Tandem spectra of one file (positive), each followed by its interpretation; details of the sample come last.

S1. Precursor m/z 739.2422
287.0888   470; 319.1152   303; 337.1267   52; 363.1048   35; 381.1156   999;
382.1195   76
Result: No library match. No confident formula. tR 87 s.

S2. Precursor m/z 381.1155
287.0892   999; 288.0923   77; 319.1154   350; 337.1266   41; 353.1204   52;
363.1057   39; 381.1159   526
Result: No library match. No confident formula. tR 87 s.

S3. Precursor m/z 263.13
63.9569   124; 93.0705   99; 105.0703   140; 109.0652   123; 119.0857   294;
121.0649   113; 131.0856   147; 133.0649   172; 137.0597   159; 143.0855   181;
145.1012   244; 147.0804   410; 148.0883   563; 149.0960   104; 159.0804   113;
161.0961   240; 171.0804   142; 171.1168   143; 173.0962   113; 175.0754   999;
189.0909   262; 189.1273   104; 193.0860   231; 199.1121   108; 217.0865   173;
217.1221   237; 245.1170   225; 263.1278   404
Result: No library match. No confident formula. Low-mass fragments fit 143.0855 C11H11+, 131.0856 C10H11+, 119.0857 C9H11+. tR 89 s.

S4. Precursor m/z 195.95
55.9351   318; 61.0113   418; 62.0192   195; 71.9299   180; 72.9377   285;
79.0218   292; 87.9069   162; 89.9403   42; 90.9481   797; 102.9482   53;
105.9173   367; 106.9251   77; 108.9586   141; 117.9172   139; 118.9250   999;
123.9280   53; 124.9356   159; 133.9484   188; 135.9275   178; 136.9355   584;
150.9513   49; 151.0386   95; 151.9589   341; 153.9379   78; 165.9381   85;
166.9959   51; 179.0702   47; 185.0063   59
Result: Reads as inorganic or metal-containing ion. Confidence 0.80. tR 90 s.

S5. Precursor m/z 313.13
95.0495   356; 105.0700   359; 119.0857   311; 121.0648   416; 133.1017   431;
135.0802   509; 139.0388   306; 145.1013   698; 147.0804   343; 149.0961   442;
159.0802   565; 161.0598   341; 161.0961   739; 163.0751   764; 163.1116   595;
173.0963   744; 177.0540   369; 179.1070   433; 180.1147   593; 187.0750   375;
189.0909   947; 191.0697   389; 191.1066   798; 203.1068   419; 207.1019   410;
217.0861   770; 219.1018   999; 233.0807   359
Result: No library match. No confident formula. Low-mass fragments fit 163.1116 C11H15O+, 149.0961 C10H13O+, 135.0802 C9H11O+. tR 93 s.

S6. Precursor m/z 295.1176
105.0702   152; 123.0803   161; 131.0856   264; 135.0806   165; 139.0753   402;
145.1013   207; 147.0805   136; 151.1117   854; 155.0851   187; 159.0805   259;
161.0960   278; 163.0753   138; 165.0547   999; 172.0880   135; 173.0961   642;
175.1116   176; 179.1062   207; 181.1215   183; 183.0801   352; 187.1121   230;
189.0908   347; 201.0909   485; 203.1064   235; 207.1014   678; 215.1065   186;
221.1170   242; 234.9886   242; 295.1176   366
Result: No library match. No confident formula. Low-mass fragments fit 155.0851 C12H11+, 151.1117 C10H15O+, 131.0856 C10H11+. tR 94 s.

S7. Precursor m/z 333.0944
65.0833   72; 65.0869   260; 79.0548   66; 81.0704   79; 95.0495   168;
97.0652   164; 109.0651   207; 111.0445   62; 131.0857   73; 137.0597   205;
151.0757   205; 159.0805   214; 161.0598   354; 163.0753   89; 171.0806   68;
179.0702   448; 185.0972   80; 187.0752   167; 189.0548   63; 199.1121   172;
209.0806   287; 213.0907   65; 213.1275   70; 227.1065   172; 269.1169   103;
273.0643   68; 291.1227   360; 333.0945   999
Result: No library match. No confident formula. Low-mass fragments fit 151.0757 C9H11O2+, 109.0651 C7H9O+, 95.0495 C6H7O+. tR 95 s.

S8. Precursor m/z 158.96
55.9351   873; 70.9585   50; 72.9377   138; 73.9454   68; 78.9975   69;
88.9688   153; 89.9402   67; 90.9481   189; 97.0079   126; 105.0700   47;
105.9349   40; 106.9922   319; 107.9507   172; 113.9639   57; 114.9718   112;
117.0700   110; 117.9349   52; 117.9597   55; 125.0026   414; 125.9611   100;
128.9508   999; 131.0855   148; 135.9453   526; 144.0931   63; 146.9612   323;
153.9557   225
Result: Reads as inorganic or metal-containing ion. Confidence 0.80. tR 96 s.

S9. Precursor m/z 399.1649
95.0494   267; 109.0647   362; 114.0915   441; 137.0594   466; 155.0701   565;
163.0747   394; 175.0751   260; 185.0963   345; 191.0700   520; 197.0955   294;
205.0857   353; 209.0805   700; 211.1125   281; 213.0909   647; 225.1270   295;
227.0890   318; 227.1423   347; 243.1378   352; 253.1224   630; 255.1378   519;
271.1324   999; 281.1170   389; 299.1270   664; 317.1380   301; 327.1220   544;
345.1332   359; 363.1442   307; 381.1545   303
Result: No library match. No confident formula. Low-mass fragments fit 155.0701 C8H11O3+, 114.0915 C6H12NO+, 109.0647 C7H9O+. tR 97 s.

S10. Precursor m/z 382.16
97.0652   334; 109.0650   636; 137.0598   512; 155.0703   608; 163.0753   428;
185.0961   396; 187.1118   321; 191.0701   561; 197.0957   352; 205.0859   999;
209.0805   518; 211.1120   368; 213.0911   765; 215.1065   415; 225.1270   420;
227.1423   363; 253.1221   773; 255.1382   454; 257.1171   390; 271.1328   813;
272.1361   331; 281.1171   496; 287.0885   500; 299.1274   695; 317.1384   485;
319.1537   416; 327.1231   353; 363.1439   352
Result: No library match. No confident formula. Low-mass fragments fit 155.0703 C8H11O3+, 109.0650 C7H9O+, 97.0652 C6H9O+. tR 98 s.

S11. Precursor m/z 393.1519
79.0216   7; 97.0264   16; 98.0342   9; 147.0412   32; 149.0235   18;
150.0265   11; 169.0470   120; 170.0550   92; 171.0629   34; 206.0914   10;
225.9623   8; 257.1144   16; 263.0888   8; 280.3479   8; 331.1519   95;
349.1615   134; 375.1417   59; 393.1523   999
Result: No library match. No confident formula. tR 98 s.

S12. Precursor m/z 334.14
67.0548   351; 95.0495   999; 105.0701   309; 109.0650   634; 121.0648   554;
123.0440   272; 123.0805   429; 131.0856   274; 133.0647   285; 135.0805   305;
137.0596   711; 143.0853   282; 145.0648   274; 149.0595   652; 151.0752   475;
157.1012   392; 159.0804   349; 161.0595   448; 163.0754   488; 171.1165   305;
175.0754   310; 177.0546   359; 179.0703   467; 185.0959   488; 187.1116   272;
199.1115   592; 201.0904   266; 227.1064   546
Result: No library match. No confident formula. Low-mass fragments fit 121.0648 C8H9O+, 109.0650 C7H9O+, 95.0495 C6H7O+. tR 100 s.

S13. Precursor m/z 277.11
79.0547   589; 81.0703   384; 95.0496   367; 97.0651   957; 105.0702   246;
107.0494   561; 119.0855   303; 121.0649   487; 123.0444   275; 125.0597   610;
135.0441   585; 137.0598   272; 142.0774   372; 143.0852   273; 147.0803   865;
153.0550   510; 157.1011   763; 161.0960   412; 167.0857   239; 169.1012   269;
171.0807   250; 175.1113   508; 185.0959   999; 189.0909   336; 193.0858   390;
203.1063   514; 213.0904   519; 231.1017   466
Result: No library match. No confident formula. Low-mass fragments fit 157.1011 C12H13+, 125.0597 C7H9O2+, 97.0651 C6H9O+. tR 100 s.

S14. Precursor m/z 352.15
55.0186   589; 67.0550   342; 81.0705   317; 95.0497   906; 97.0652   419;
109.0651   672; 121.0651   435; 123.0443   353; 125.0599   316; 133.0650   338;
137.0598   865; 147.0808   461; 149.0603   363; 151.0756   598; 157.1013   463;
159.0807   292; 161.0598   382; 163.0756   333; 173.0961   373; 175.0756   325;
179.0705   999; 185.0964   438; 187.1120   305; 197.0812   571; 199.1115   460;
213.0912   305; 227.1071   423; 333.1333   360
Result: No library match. No confident formula. Low-mass fragments fit 151.0756 C9H11O2+, 109.0651 C7H9O+, 95.0497 C6H7O+. tR 101 s.

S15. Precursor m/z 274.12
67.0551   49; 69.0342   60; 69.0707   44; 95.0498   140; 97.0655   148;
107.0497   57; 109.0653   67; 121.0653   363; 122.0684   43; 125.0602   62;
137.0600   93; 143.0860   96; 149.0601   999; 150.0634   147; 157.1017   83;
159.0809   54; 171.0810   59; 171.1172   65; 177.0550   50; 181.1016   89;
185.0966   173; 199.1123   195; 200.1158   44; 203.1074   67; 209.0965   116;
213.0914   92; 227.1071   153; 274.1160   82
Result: Likely calcium adduct ion: CaC10H22N2O4+. Confidence 0.50. tR 102 s.

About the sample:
Source: Euphorbiaceae
Instrument: Q-Exactive Plus
Preparation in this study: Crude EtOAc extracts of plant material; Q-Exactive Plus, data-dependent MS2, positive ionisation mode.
Material: plant crude extract
Method: Q-Exactive Plus, ddMS2, positive mode
Setting: New Caledonia
Extract: ethyl acetate
Title: New Caledonian Euphorbiaceae part1
Repository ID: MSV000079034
